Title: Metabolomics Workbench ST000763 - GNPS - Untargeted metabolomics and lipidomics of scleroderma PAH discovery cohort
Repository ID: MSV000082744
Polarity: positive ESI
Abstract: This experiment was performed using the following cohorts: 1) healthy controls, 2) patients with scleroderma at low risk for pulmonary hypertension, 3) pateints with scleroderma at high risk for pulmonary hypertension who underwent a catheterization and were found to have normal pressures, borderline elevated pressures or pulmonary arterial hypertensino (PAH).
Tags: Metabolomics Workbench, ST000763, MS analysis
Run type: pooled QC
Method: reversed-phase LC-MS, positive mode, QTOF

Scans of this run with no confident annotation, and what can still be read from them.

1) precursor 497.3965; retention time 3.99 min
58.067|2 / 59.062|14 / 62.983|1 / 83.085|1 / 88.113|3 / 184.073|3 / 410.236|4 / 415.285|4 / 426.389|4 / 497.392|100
By mass alone: 88.113 C5H14N+, 83.085 C6H11+. No confident formula. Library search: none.

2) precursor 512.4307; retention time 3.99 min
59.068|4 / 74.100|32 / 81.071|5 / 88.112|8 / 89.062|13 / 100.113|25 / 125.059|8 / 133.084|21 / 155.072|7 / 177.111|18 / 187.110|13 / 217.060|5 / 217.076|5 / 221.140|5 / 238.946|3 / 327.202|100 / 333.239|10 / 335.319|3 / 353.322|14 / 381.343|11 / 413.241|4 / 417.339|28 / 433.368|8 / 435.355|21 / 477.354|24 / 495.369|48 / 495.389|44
By mass alone: 100.113 C6H14N+, 88.112 C5H14N+. No confident formula. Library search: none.

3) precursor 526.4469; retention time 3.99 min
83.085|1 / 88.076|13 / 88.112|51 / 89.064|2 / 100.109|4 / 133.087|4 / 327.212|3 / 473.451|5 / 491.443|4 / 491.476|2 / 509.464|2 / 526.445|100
Ranked ion formulas (unconfirmed): C31H60NO5+, score 0.53. Under C31H60NO5+: fragment formulas: 88.112 C5H14N+, 88.076 C4H10NO+. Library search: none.

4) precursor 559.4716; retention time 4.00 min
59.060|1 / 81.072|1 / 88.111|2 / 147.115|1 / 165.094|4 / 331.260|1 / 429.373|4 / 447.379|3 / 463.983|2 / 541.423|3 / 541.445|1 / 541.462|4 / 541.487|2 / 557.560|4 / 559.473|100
Composition C36H63O4+; not identified further. Another ion of the same compound would help confirm this.

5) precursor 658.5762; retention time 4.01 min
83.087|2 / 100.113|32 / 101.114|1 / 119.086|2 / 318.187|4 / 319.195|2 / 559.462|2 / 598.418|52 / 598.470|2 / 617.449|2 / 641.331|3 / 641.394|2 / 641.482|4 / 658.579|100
Tentative composition C42H76NO4+. A better scan would help confirm this.

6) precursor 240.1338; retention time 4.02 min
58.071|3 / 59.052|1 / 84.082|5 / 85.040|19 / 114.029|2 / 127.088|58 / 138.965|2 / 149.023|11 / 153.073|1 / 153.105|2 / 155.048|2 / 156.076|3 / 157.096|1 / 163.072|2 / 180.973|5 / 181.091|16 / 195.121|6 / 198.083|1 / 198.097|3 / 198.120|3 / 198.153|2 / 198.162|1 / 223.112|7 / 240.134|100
By mass alone: 127.088 C6H11N2O+, 85.040 C3H5N2O+, 84.082 C5H10N+. No confident formula. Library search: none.

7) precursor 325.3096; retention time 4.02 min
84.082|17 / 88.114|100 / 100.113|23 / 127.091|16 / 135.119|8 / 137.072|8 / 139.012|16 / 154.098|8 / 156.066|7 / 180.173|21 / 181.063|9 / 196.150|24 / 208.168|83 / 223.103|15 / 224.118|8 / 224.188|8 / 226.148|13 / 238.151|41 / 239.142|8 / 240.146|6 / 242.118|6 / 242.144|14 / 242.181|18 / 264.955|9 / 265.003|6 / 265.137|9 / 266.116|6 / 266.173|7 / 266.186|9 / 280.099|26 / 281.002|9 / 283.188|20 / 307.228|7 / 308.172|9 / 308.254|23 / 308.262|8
By mass alone: 100.113 C6H14N+, 84.082 C5H10N+. No confident formula. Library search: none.

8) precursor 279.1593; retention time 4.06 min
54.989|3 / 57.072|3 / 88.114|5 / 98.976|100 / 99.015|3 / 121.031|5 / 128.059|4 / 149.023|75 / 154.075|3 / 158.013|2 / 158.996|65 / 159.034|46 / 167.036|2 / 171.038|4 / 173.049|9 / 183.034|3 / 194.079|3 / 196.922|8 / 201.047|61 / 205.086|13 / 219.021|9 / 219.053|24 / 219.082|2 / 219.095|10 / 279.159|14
Probably not a sample metabolite as such: calcium adduct ion, CaC10H27N2O4+. Confidence 0.73.

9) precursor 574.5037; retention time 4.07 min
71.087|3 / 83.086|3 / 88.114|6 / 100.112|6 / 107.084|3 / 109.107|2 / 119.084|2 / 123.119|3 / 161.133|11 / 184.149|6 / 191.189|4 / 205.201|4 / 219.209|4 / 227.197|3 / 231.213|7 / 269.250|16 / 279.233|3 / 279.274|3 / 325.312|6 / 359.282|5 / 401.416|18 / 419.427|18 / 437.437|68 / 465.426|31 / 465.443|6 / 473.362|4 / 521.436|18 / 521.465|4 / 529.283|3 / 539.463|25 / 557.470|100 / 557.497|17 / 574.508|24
By mass alone: 161.133 C12H17+, 100.112 C6H14N+. No confident formula. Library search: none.

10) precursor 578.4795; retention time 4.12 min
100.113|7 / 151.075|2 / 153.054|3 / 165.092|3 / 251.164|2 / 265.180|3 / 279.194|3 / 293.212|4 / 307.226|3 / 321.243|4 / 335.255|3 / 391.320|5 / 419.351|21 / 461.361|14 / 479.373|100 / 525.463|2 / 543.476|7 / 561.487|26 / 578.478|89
By mass alone: 100.113 C6H14N+. Ranked ion formulas (unconfirmed): C35H64NO5+, score 0.38. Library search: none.

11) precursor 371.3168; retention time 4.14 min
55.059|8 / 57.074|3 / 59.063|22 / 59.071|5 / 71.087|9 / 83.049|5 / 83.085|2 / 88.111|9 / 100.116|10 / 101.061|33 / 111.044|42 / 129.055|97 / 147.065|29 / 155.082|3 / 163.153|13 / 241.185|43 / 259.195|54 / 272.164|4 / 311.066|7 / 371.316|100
Composition C22H43O4+; not identified further. A better scan would help confirm this.

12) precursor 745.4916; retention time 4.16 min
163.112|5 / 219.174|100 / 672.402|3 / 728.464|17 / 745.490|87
Tentatively CC(C)(C)c1cc(Cn2c(=O)n(Cc3cc(C(C)(C)C)c(O)c(C(C)(C)C)c3)c(=O)n(Cc3cc(C(C)(C)C)c(O)c(C(C)(C)C)c3)c2=O)ccc1O (C44H61N3O6, [M+NH4]+). Confidence 0.67.
Ranked candidates for C44H61N3O6 [M+NH4]+: CC(C)(C)c1cc(Cn2c(=O)n(Cc3cc(C(C)(C)C)c(O)c(C(C)(C)C)c3)c(=O)n(Cc3cc(C(C)(C)C)c(O)c(C(C)(C)C)c3)c2=O)ccc1O (67%) | other (33%)
Peaks: 745.490 = C44H65N4O6+ (precursor) | 728.464 = C44H62N3O6+ (NH3 lost) | 219.174 = C15H23O+ | 163.112 = C11H15O+

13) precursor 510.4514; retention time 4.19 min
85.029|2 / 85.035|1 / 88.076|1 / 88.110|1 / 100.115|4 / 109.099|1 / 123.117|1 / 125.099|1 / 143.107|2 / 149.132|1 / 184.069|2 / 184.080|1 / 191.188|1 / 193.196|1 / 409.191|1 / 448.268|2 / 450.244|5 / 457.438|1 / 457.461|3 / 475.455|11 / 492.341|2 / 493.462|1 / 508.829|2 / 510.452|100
By mass alone: 123.117 C9H15+, 88.076 C4H10NO+, 85.029 C4H5O2+. No confident formula. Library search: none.

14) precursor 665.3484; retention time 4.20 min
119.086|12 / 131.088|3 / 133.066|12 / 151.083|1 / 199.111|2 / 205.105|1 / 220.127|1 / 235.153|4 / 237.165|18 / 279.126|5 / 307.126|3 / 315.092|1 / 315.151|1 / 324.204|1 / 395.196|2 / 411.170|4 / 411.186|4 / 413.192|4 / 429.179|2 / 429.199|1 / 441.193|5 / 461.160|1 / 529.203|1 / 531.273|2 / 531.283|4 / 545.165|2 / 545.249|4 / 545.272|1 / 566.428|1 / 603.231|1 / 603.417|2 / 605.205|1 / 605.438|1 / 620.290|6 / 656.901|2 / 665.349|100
Precursor loses C2H7N to 620.290. By mass alone: 119.086 C9H11+. No confident formula. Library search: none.

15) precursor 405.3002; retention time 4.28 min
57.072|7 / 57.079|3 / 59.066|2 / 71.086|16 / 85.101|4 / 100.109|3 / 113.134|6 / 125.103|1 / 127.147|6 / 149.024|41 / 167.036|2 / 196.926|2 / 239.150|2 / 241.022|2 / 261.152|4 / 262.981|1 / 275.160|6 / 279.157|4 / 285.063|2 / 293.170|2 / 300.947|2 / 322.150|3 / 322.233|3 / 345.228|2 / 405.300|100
Tentatively 2-O-nonyl 1-O-octyl benzene-1,2-dicarboxylate, CCCCCCCCCOC(=O)c1ccccc1C(=O)OCCCCCCCC or a related isomer (C25H40O4, [M+H]+). Class: Benzene and substituted derivatives. Confidence 0.50.
Ranked candidates for C25H40O4 [M+H]+: CC(C)CCCCCCOC(=O)c1ccccc1C(=O)OCCCCCC(C)C (7%) | 2-(15-methylhexadecoxycarbonyl)benzoic acid, CC(C)CCCCCCCCCCCCCCOC(=O)c1ccccc1C(=O)O (5%) | 2-(14-methylhexadecoxycarbonyl)benzoic acid, CCC(C)CCCCCCCCCCCCCOC(=O)c1ccccc1C(=O)O (5%) | CCCCCCCCCCCOC(=O)c1ccccc1C(=O)OC(CC)C(C)C (4%) | 2-O-nonyl 1-O-octyl benzene-1,2-dicarboxylate, CCCCCCCCCOC(=O)c1ccccc1C(=O)OCCCCCCCC (3%) | other (76%)
Peaks: 405.300 = C25H41O4+ (precursor) | 149.024 = C8H5O3+ | 127.147 = C9H19+ | 85.101 = C6H13+ | 71.086 = C5H11+

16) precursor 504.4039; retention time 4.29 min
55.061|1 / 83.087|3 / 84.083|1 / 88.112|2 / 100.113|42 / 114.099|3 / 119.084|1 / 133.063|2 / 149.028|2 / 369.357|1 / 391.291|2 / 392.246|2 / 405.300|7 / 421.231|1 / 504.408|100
Tentative composition C31H54NO4+. A better scan would help confirm this. Confidence 0.71.
Peaks: 504.408 = C31H54NO4+ (precursor) | 405.300 = C25H41O4+ (C6H13N lost) | 100.113 = C6H14N+ | 88.112 = C5H14N+ | 83.087 = C6H11+
